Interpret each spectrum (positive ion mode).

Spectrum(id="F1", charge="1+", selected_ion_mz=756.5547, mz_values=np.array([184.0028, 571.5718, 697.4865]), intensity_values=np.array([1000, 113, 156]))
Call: Likely the lipid PC 34:3 (C42H78NO8P, [M+H]+). (p = 0.81). Elutes at 18.0 min.

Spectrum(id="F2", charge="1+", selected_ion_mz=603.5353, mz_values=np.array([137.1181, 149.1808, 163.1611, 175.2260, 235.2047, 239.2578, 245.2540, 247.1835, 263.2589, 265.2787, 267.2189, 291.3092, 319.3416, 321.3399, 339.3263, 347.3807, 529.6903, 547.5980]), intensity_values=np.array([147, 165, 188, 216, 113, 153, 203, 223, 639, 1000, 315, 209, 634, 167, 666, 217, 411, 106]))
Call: Ion formula probably C39H71O4+. Some main peaks are unassigned, so the spectrum may be mixed. Elutes at 17.6 min.

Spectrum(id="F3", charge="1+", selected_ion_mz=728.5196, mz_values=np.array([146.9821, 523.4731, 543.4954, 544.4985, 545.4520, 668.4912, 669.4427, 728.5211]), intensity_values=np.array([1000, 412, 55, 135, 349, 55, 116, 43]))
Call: Likely formula C38H76NO8P ([M+Na]+, ion C38H76NNaO8P+). Class: Glycerophospholipids. (p = 0.90). Elutes at 18.4 min.
Peaks:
- 146.9821 C2H5NaO4P+
- 523.4731 C33H63O4+
- 728.5211 C38H76NNaO8P+ (precursor)

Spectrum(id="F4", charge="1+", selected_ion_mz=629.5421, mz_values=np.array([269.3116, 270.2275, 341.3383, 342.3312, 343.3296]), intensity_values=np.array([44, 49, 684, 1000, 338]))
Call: Ion formula probably C41H71O4+. The selected precursor is its M+2 isotope peak. Elutes at 17.4 min.

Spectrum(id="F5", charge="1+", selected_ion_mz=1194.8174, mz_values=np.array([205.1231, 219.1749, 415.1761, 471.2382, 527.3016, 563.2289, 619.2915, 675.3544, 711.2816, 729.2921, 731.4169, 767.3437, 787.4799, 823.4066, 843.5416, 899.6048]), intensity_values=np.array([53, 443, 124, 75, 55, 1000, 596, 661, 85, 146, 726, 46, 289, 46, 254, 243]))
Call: Ion formula probably C73H112NO12+. (p = 0.35). Elutes at 18.9 min.
Peaks:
- 205.1231 C13H17O2+
- 219.1749 C15H23O+
- 415.1761 C23H27O7+
- 471.2382 C27H35O7+
- 675.3544 C40H51O9+
- 729.2921 C41H45O12+
- 731.4169 C44H59O9+
- 787.4799 C48H67O9+
- 843.5416 C52H75O9+
- 899.6048 C56H83O9+

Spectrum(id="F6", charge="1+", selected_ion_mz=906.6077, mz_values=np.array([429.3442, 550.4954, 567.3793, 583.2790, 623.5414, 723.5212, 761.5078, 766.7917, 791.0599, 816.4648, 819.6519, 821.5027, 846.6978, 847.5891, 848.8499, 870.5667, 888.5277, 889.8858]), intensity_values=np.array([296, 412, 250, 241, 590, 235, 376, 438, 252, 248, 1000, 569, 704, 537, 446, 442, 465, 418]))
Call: Ion formula probably C47H89NO13P+. A better scan would help confirm this. Elutes at 18.2 min.

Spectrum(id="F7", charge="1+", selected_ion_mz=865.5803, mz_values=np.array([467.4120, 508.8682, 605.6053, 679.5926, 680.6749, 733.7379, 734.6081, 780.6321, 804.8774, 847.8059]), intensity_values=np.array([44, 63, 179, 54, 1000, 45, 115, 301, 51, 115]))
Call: Ion formula probably C45H86O13P+. This ion alone may not settle the call. Some main peaks are unassigned, so the spectrum may be mixed. Elutes at 19.0 min.

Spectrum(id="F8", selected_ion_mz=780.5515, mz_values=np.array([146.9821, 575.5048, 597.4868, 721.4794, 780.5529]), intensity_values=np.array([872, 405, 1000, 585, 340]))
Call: Likely formula C42H80NO8P ([M+Na]+, ion C42H80NNaO8P+). Class: Glycerophospholipids. (p = 0.83). Elutes at 18.8 min.
Peaks:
- 146.9821 C2H5NaO4P+
- 575.5048 C37H67O4+
- 721.4794 C39H71NaO8P+ (loss of C3H9N)
- 780.5529 C42H80NNaO8P+ (precursor)

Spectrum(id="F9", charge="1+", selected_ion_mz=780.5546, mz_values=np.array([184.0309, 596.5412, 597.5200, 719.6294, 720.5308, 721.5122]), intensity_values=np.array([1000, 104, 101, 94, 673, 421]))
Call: Likely the lipid PC 36:5 (C44H78NO8P, [M+H]+). Elutes at 17.7 min.

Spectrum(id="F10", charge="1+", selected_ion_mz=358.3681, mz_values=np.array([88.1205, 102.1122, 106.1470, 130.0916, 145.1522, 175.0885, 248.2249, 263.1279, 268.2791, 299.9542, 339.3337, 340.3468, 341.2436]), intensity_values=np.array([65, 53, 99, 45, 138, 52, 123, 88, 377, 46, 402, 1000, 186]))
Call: Ion formula probably C22H48NO2+. A better scan would help confirm this. Some main peaks are unassigned, so the spectrum may be mixed. Elutes at 18.1 min.

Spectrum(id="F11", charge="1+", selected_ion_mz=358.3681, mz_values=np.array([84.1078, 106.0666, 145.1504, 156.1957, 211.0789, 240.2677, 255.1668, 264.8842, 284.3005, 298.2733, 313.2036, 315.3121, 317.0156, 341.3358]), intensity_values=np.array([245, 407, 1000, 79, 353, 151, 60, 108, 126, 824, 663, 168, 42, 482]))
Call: Ion formula probably C22H48NO2+. Elutes at 17.6 min.

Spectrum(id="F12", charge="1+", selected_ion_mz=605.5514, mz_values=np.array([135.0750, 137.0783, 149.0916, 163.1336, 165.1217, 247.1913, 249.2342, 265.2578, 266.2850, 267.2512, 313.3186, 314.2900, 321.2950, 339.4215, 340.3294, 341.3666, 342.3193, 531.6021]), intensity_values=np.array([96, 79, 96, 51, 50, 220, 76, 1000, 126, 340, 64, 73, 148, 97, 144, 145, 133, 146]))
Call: Ion formula probably C39H73O4+. Some main peaks are unassigned, so the spectrum may be mixed. Elutes at 17.7 min.

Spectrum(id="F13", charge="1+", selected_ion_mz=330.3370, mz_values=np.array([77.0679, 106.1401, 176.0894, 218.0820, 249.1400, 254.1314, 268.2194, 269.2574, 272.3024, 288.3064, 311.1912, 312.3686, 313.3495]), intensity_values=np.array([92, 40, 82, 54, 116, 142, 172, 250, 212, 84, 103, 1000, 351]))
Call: Ion formula probably C20H44NO2+. Some main peaks are unassigned, so the spectrum may be mixed. Elutes at 18.0 min.

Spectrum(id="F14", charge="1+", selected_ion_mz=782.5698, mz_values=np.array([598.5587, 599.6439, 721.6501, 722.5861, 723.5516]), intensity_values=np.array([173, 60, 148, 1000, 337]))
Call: Likely formula C44H80NO8P ([M+H]+, ion C44H81NO8P+). Class: Glycerophospholipids. A better scan would help confirm this. (p = 0.81). Elutes at 18.8 min.

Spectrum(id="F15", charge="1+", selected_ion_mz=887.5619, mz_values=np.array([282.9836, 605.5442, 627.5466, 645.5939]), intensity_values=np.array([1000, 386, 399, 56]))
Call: Likely formula C45H85O13P ([M+Na]+, ion C45H85NaO13P+). A better scan would help confirm this. (p = 0.73). Elutes at 19.0 min.
Peaks:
- 282.9836 C5H9NaO10P+

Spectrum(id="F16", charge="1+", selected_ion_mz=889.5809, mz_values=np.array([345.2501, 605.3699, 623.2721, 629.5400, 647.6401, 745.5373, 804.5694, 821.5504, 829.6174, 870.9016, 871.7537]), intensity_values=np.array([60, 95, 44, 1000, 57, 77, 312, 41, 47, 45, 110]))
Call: Ion formula probably C47H86O13P+. A better scan would help confirm this. Elutes at 18.1 min.

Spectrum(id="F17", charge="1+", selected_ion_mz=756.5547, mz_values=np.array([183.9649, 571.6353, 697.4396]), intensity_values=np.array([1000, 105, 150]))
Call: Likely formula C42H78NO8P ([M+H]+, ion C42H79NO8P+). Class: Glycerophospholipids. (p = 0.82). Elutes at 17.5 min.
Peaks:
- 183.9649 C2H3NO7P+

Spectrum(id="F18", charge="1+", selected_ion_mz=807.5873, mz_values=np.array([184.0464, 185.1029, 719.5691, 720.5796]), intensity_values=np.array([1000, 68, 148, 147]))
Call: Likely the lipid PC 34:2;O2 (C42H80NO10P, [M+NH4]+). A better scan would help confirm this. (p = 0.74). Elutes at 17.4 min.
Peaks:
- 184.0464 C4H10NO7+

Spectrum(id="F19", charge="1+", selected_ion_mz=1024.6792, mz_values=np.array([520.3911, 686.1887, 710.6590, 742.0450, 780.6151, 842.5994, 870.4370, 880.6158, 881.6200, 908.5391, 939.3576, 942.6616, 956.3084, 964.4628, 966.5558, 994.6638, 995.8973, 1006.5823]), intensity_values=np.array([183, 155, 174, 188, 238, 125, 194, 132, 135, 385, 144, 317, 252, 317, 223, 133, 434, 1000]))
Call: Ion formula probably C52H98NO18+. A better scan would help confirm this. Some main peaks are unassigned, so the spectrum may be mixed. Elutes at 17.9 min.

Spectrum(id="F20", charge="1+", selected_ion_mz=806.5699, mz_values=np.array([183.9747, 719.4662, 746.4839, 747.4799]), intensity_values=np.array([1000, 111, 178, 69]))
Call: Ion formula probably C46H81NO8P+. A better scan would help confirm this. Some main peaks are unassigned, so the spectrum may be mixed. Elutes at 18.2 min.

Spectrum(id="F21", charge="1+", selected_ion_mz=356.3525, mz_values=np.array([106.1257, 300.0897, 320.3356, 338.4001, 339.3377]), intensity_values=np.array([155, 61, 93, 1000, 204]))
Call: Ion formula probably C22H46NO2+. Some main peaks are unassigned, so the spectrum may be mixed. Elutes at 17.8 min.

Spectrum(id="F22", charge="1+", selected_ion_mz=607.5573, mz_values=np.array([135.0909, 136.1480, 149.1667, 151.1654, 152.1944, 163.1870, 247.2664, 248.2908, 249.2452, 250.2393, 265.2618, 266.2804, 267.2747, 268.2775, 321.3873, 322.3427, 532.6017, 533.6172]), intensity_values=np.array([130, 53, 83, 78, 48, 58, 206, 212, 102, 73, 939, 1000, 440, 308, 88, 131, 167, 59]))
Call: Ion formula probably C39H73O4+. The selected precursor is its M+2 isotope peak. Elutes at 19.0 min.

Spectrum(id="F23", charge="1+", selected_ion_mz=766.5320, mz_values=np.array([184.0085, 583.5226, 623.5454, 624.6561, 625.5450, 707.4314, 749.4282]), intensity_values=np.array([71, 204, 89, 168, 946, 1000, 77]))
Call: Ion formula probably C43H75NO8P+. The selected precursor is its M+2 isotope peak. Elutes at 18.2 min.

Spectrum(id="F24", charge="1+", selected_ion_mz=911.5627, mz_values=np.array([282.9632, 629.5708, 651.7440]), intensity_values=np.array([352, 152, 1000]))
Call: Ion formula probably C47H85NaO13P+. A better scan would help confirm this. Some main peaks are unassigned, so the spectrum may be mixed. Elutes at 18.1 min.

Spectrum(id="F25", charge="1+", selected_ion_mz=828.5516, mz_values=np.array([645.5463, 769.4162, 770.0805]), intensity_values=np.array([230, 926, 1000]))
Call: Composition C46H80NNaO8P+; not identified further. A better scan would help confirm this. Some main peaks are unassigned, so the spectrum may be mixed. Elutes at 18.4 min.

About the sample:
Source: Homo sapiens
Acquired on: LTQ Orbitrap Velos
Treatment: viral protein orf7b plasmid
Strain: HEK293T
Time: 48 h
Material: cells
Study: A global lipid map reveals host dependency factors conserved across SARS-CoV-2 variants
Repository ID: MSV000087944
